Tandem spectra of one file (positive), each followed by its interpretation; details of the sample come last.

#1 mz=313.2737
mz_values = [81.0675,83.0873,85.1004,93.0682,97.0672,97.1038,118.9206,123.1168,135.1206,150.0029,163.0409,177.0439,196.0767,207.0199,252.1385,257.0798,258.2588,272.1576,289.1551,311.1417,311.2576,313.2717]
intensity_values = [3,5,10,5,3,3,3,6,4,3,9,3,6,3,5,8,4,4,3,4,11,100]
Low-mass fragments fit 123.1168 C9H15+. Elutes at 7.3 min.

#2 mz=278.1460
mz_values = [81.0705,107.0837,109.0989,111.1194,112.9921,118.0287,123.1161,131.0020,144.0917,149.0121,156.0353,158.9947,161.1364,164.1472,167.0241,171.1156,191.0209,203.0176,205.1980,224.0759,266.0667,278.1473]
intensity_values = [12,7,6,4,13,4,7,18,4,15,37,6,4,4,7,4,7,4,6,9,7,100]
Not annotated. Elutes at 7.3 min.

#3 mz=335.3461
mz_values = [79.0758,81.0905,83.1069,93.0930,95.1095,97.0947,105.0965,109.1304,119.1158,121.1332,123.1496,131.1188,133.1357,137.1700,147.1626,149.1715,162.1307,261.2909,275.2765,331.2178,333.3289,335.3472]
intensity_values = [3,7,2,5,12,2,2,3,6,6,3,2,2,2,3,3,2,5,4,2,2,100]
No annotation. Elutes at 7.3 min.

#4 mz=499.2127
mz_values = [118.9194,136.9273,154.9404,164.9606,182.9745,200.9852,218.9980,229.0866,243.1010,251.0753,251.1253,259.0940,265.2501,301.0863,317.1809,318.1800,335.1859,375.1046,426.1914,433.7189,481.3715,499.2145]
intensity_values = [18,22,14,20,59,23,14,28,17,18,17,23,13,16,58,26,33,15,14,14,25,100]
Tentative composition C23H37N2O6P2+. This scan alone may not settle the call. Elutes at 7.5 min.

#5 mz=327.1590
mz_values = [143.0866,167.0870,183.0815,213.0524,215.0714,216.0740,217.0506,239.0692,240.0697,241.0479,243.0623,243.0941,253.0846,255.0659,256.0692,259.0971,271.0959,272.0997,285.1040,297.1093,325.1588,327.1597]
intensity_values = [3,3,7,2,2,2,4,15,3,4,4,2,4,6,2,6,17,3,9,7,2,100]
C20H23O4+; most likely C20H22O4 as [M+H]+. No structure assigned. Elutes at 7.5 min.

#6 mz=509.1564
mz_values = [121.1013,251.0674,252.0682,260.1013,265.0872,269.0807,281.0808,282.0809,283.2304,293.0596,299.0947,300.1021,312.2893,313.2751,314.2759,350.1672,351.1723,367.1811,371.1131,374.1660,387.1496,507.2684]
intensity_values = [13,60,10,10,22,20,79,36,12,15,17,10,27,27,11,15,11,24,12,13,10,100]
Low-mass fragments fit 121.1013 C9H13+. Elutes at 7.5 min.

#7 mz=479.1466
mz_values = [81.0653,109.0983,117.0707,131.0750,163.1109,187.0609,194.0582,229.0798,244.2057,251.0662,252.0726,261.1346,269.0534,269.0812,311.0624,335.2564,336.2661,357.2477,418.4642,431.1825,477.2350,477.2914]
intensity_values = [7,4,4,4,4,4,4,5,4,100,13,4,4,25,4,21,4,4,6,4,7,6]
Composition C28H24NaO6+; not identified further. This scan alone may not settle the call. Elutes at 7.5 min.

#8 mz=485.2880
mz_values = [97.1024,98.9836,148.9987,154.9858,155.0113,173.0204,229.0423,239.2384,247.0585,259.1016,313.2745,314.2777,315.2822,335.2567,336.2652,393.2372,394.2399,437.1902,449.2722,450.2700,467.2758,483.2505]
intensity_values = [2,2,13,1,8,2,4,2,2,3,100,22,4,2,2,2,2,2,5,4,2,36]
ion = ["","","","","C3H8O5P+","","","","","","C19H37O3+","","","","","","","","","","",""]
Probably LPG 16:0, C22H45O9P, as [M+H]+. Elutes at 7.5 min.

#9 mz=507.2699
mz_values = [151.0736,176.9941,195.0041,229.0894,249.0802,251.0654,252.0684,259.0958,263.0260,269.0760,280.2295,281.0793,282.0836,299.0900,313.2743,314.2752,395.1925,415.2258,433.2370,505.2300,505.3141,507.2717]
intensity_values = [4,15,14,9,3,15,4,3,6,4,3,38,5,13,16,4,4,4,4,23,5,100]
ion = ["C7H12NaO2+","","","","","C7H17NaO6P+","","","","C7H19NaO7P+","","C10H18O7P+","","C10H20O8P+","C19H37O3+","","","C21H36O6P+ (loss of CH9NaO3)","","","","C22H45NaO9P+ (precursor)"]
Tentatively the lipid LPG 16:0 (C22H45O9P, [M+Na]+). Elutes at 7.5 min.

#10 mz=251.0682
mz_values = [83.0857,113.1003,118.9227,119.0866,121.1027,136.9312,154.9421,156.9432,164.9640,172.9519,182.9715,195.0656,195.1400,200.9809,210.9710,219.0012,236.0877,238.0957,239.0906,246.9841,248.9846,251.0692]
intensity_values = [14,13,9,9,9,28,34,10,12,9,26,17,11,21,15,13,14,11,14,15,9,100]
Composition C14H12NaO3+; not identified further. Another ion of the same compound would help confirm this. Much of the strong signal is not assigned to this ion. Elutes at 7.5 min.

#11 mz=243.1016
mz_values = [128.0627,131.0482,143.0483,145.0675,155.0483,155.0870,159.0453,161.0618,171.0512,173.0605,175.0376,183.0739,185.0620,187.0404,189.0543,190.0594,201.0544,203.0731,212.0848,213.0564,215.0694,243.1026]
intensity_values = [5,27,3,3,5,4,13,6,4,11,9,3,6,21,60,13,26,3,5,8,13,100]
ion = ["","C9H7O+","C10H7O+","","C11H7O+ (loss of C4H8O2)","","","","","C11H9O2+ (loss of C4H6O)","","","","","C11H9O3+ (loss of C4H6)","","C12H9O3+ (loss of C3H6)","","","","C13H11O3+ (loss of C2H4)","C15H15O3+ (precursor)"]
Composition C15H15O3+; not identified further. This scan alone may not settle the call. Elutes at 7.5 min.
Possible structures (probability): 0.28 Auraptenol, C=C(C)C(O)Cc1c(OC)ccc2ccc(=O)oc12 as [M+H-H2O]+ | 0.05 Meranzin, COc1ccc2ccc(=O)oc2c1CC(O)C(C)(C)O as [M+H-2H2O]+ | 0.67 not listed

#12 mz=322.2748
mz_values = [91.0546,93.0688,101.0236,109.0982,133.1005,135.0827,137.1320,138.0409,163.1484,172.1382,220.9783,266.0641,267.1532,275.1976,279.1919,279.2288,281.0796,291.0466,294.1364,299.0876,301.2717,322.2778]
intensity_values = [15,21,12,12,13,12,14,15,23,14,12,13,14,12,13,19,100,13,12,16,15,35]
Tentative composition C20H36NO2+. Much of the strong signal is not assigned to this ion. Elutes at 7.6 min.

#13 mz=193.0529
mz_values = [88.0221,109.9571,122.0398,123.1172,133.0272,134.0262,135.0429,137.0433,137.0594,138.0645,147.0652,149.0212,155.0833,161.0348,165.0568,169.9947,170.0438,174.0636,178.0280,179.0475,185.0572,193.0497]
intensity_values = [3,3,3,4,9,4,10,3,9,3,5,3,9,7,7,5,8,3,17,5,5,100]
Mass differences fit CO to 165.0568. Low-mass fragments fit 147.0652 C6H11O4+. Elutes at 7.6 min.

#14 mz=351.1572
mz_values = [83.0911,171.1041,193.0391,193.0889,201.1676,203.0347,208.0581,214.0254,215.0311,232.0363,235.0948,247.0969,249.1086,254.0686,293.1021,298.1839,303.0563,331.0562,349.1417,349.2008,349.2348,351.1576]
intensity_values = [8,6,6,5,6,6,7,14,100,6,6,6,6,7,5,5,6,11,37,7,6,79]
ion = ["","","","","","C11H7O4+","","","C10H8NaO4+","","C11H16NaO4+","C14H15O4+","","","","","","","","","","C20H24NaO4+ (precursor)"]
C20H24NaO4+; most likely C20H24O4 as [M+Na]+. No structure assigned. Elutes at 7.6 min.
Possible structures for C20H24O4 [M+Na]+ (probability): 0.11 COc1cc2oc(=O)ccc2cc1OCC=C(C)CCC=C(C)C | 0.09 CC(C)=CCOc1ccc2c(C)cc(=O)oc2c1OCC=C(C)C | 0.06 COc1cc2ccc(=O)oc2cc1OCC=C(C)CCC=C(C)C | 0.74 not listed

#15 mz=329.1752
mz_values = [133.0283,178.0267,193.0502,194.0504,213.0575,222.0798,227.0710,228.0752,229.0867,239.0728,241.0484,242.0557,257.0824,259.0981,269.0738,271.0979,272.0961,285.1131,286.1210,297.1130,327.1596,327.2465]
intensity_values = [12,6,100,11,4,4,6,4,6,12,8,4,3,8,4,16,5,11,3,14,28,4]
ion = ["C8H5O2+","","C10H9O4+","","","","C14H11O3+","","C14H13O3+","","","","","","","","","C17H17O4+ (loss of C3H8)","","","",""]
C20H25O4+; most likely C20H24O4 as [M+H]+. No structure assigned. Elutes at 7.6 min.
Possible structures for C20H24O4 [M+H]+ (probability): 0.19 COc1cc2ccc(=O)oc2cc1OCC=C(C)CCC=C(C)C | 0.14 COc1cc2oc(=O)ccc2cc1OCC=C(C)CCC=C(C)C | 0.05 COc1ccc2cc(OCC=C(C)CCC=C(C)C)c(=O)oc2c1 | 0.62 not listed

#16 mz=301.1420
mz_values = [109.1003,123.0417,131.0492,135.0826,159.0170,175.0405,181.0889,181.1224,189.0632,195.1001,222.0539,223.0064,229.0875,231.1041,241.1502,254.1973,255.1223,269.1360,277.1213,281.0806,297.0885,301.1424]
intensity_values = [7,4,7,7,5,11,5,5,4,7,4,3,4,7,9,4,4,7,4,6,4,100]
Tentative composition C16H22NaO4+. This scan alone may not settle the call. Elutes at 7.7 min.

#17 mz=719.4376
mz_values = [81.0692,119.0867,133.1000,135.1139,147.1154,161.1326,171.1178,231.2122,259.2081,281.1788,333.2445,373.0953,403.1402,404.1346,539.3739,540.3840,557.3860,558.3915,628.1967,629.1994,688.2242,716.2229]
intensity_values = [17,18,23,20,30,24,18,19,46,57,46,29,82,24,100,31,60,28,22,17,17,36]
Tentative composition C40H63O11+. This scan alone may not settle the call. Elutes at 7.7 min.

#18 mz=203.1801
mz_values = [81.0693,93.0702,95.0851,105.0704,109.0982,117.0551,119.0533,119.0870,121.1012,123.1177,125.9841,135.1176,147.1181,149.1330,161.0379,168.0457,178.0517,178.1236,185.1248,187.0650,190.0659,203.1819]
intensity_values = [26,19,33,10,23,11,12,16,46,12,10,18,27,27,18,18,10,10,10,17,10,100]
Mass differences fit C4H8 to 147.1181, C5H8 to 135.1176. Low-mass fragments fit 149.1330 C11H17+, 121.1012 C9H13+, 105.0704 C8H9+, 95.0851 C7H11+, 93.0702 C7H9+, 81.0693 C6H9+. Ranked ion formulas (unconfirmed): C15H23+, score 0.30. Elutes at 7.7 min.

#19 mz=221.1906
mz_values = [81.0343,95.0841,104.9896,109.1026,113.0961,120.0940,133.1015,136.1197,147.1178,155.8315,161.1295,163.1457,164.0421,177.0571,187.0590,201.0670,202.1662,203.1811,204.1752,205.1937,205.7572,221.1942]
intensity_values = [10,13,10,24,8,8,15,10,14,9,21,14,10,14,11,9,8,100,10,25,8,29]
Tentative composition C15H25O+. Elutes at 7.7 min.

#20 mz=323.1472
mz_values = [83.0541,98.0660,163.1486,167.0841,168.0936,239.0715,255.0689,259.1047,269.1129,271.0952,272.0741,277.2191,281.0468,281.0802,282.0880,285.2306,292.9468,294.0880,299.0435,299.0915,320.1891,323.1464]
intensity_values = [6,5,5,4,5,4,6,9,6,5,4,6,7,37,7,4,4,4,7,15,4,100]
Low-mass fragments fit 163.1486 C12H19+. Elutes at 7.7 min.

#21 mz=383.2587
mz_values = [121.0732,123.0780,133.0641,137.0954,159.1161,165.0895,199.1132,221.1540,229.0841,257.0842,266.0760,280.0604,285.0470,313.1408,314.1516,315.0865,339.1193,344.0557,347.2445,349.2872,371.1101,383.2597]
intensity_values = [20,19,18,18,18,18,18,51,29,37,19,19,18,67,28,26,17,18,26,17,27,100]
Tentative composition C25H35O3+. This scan alone may not settle the call. Much of the strong signal is not assigned to this ion. Elutes at 7.8 min.

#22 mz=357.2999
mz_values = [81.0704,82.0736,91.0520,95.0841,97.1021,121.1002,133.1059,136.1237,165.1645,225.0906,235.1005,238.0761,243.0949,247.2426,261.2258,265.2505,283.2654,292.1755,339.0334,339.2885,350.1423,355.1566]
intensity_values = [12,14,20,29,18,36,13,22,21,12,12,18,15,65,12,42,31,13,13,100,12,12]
Tentatively the lipid MG 18:1 (C21H40O4, [M+H]+). Elutes at 7.9 min.

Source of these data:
Sample origin: Citrus sinensis
Mass spectrometer: maXis 4G
Preparation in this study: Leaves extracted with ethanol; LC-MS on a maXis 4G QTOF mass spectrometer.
Material: leaf
Extract: ethanol
Method: maXis 4G LC-MS
Project: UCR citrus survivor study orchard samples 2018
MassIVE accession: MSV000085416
